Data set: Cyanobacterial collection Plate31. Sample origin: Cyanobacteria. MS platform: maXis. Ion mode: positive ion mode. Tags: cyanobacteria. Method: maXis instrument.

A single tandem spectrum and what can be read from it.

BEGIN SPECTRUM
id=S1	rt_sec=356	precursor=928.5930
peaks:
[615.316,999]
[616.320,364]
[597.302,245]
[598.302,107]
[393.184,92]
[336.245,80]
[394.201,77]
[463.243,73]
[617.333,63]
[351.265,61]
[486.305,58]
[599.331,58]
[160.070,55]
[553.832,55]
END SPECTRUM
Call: Best ion formula, uncertain: C49H87NO13P+.
Peaks:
  486.305 = C25H44NO8+
  597.302 = C27H50O12P+
  598.302 = C26H49NO12P+
  599.331 = C31H52O9P+
  615.316 = C27H52O13P+
  617.333 = C27H54O13P+
